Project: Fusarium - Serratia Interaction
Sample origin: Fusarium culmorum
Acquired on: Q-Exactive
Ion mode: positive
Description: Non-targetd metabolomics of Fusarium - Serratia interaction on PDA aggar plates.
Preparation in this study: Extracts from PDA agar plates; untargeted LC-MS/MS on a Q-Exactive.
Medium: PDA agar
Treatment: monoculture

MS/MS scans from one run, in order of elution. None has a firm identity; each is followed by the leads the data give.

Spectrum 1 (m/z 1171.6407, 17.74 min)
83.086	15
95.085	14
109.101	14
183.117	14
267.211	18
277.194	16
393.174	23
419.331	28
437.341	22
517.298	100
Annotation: Fragments with one fitting formula: 109.101 C8H13+, 95.085 C7H11+, 83.086 C6H11+. Formula: undetermined. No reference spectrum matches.

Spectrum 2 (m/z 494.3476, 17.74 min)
81.070	39	C6H9+
83.086	41	C6H11+
95.086	18	C7H11+
107.086	20	C8H11+
109.065	15	C7H9O+
109.101	13	C8H13+
121.101	14	C9H13+
163.075	17	C10H11O2+
177.091	14	C11H13O2+
459.310	100	C28H43O5+ loss of H2O + NH3
Annotation: Ion formula probably C28H48NO6+.

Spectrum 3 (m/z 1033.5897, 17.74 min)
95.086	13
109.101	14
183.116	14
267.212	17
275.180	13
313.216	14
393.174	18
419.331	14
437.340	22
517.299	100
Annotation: The ion at 517.299 would be the monomer if this is a proton-bound dimer. Fragments with one fitting formula: 109.101 C8H13+, 95.086 C7H11+. Formula: undetermined. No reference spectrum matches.

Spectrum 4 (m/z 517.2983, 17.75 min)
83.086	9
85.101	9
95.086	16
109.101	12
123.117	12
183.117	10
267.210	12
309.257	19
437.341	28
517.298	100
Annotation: Losses from the precursor: SO3 to 437.341. Formula candidates: C30H45O5S+ 0.78. If C30H45O5S+: assigned ions: 437.341 C30H45O2+, 309.257 C23H33+, 267.210 C20H27+, 183.117 C14H15+, 123.117 C9H15+, 109.101 C8H13+, 95.086 C7H11+, 85.101 C6H13+, 83.086 C6H11+. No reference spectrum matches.

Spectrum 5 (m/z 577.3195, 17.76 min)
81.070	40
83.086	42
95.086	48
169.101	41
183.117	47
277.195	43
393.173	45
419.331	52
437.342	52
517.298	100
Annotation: Losses from the precursor: C2H4O2 to 517.298. Fragments with one fitting formula: 169.101 C13H13+, 95.086 C7H11+, 83.086 C6H11+, 81.070 C6H9+. Formula candidates: C32H51O5P2+ 0.15. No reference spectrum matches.

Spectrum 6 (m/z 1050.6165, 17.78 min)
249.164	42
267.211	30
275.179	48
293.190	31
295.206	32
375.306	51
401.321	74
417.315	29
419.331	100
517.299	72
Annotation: Formula: undetermined. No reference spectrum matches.

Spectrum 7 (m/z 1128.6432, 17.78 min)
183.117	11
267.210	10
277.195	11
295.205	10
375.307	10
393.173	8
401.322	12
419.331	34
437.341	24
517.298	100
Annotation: Formula: undetermined. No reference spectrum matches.

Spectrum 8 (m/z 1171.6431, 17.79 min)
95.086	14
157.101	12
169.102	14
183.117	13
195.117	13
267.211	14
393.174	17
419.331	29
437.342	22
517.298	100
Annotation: Fragments with one fitting formula: 169.102 C13H13+, 157.101 C12H13+, 95.086 C7H11+. Formula: undetermined. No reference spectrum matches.

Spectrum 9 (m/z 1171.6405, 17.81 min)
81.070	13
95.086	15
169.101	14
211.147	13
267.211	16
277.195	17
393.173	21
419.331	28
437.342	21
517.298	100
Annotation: Fragments with one fitting formula: 169.101 C13H13+, 95.086 C7H11+, 81.070 C6H9+. Formula: undetermined. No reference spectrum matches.

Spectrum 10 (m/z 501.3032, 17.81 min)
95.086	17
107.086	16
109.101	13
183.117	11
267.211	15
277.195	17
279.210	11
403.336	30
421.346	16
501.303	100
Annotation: Losses from the precursor: SO3 to 421.346. Fragments with one fitting formula: 109.101 C8H13+, 107.086 C8H11+, 95.086 C7H11+. Formula candidates: C30H45O4S+ 0.26. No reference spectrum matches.

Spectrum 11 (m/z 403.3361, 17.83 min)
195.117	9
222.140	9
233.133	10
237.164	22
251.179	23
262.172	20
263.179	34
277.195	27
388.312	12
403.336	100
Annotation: Formula candidates: C30H43+ 0.88. If C30H43+: main product ions: 277.195 C21H25+, 263.179 C20H23+, 251.179 C19H23+, 237.164 C18H21+, 233.133 C18H17+, 195.117 C15H15+. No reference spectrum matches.

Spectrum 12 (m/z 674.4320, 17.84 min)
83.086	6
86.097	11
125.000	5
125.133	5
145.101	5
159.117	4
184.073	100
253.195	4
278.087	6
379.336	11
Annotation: Formula candidates: C35H66NO7P2+ 0.51. If right, neutral C35H65NO7P2, [M+H]+. If C35H66NO7P2+: fragment formulas: 379.336 C28H43+, 253.195 C19H25+, 184.073 C5H15NO4P+, 145.101 C11H13+, 125.133 C9H17+, 125.000 C2H6O4P+, 86.097 C5H12N+, 83.086 C6H11+. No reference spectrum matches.

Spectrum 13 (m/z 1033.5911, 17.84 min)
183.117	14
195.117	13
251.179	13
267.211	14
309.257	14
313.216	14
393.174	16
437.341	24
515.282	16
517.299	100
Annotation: The ion at 517.299 would be the monomer if this is a proton-bound dimer. Formula: undetermined. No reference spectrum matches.

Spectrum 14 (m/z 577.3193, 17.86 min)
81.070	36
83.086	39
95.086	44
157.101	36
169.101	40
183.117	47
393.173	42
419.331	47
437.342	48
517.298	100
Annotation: Losses from the precursor: C2H4O2 to 517.298. Fragments with one fitting formula: 169.101 C13H13+, 157.101 C12H13+, 95.086 C7H11+, 83.086 C6H11+, 81.070 C6H9+. Formula candidates: C32H51O5P2+ 0.12. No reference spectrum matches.

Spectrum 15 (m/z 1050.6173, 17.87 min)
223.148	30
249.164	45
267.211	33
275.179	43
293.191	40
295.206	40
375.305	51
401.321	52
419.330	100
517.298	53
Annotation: Formula: undetermined. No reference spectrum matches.

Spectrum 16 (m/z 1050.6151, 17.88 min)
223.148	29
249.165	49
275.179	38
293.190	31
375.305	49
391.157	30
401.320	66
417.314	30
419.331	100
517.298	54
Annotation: Formula: undetermined. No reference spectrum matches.

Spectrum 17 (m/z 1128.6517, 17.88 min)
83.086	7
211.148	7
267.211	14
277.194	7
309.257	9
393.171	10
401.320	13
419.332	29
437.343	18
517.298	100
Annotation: Fragments with one fitting formula: 83.086 C6H11+. Formula: undetermined. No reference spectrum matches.

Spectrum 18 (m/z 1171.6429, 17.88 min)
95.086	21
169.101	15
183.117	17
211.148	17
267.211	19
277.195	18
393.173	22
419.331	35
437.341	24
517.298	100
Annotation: Fragments with one fitting formula: 169.101 C13H13+, 95.086 C7H11+. Formula: undetermined. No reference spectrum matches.

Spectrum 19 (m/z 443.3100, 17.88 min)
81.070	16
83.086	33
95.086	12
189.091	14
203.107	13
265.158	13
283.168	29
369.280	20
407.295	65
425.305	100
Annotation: Fragments with one fitting formula: 95.086 C7H11+, 83.086 C6H11+, 81.070 C6H9+. Formula: undetermined. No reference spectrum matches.

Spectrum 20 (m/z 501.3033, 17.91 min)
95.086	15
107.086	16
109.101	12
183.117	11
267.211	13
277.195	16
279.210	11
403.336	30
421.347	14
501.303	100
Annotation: Losses from the precursor: SO3 to 421.347. Fragments with one fitting formula: 109.101 C8H13+, 107.086 C8H11+, 95.086 C7H11+. Formula candidates: C30H45O4S+ 0.26. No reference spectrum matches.

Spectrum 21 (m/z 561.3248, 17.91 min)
95.086	39	C7H11+
169.101	40	C13H13+
183.117	44	C14H15+
267.211	50	C20H27+
277.195	31	C21H25+
279.211	44	C21H27+
377.178	46	C21H29O4S+ loss of C11H20O2
403.336	46	C30H43+ loss of C2H6O6S
421.347	31	C30H45O+ loss of C2H4O5S
501.303	100	C30H45O4S+ loss of C2H4O2
Annotation: Ion formula probably C32H49O6S+.
Possible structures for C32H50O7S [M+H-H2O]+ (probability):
  C=C(CCC(C)C1CC=C2C3=C(C(O)C(OC(C)=O)C21C)C1(C)CCC(OS(=O)(=O)O)C(C)(C)C1CC3)C(C)C, p=0.11
  not listed, p=0.89

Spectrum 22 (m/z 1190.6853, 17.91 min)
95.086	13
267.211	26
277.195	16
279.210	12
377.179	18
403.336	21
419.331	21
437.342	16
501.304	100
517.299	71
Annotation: Fragments with one fitting formula: 95.086 C7H11+. Formula: undetermined. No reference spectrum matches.

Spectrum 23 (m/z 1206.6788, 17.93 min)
95.086	8	C7H11+
169.101	9	C13H13+
251.180	8	C19H23+
267.210	12	C20H27+
277.195	9	C21H25+
393.173	14	C21H29O5S+
401.321	8	C30H41+
419.331	27	C30H43O+
437.341	22	C30H45O2+
517.298	100
Annotation: Ion C64H104NO16S2+, likely [2M+NH4]+ of C32H50O8S; structure open. This ion alone may not settle the call.

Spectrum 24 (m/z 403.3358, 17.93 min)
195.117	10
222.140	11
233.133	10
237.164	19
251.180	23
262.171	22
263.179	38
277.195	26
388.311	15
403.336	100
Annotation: Formula candidates: C30H43+ 0.87. If C30H43+: main product ions: 277.195 C21H25+, 263.179 C20H23+, 251.180 C19H23+, 237.164 C18H21+, 233.133 C18H17+, 195.117 C15H15+. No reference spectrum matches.

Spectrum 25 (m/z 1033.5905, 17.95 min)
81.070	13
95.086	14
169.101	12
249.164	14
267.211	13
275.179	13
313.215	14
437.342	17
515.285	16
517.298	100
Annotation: The ion at 517.298 would be the monomer if this is a proton-bound dimer. Fragments with one fitting formula: 169.101 C13H13+, 95.086 C7H11+, 81.070 C6H9+. Formula: undetermined. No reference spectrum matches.

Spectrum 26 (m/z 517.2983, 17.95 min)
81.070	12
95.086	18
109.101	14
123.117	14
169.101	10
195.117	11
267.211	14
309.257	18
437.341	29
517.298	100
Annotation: Losses from the precursor: SO3 to 437.341. Formula candidates: C30H45O5S+ 0.78. If C30H45O5S+: peaks explained: 437.341 C30H45O2+, 309.257 C23H33+, 267.211 C20H27+, 195.117 C15H15+, 169.101 C13H13+, 123.117 C9H15+, 109.101 C8H13+, 95.086 C7H11+, 81.070 C6H9+. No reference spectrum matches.

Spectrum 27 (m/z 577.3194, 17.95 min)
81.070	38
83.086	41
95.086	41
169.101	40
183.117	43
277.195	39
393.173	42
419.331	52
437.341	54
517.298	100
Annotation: Losses from the precursor: C2H4O2 to 517.298. Fragments with one fitting formula: 169.101 C13H13+, 95.086 C7H11+, 83.086 C6H11+, 81.070 C6H9+. Formula candidates: C32H51O5P2+ 0.14. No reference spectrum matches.

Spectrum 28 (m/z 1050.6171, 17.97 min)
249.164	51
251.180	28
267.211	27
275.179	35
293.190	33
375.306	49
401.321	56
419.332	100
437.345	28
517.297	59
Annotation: Formula: undetermined. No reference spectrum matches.

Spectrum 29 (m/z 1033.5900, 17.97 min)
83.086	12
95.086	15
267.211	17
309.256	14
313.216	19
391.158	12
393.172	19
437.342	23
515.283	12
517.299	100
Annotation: The ion at 517.299 would be the monomer if this is a proton-bound dimer. Fragments with one fitting formula: 95.086 C7H11+, 83.086 C6H11+. Formula: undetermined. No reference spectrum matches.

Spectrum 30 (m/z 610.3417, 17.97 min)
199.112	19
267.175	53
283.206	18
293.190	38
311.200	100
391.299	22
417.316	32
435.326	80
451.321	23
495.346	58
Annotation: Formula candidates: C32H54NO6P2+ 0.24. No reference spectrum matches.
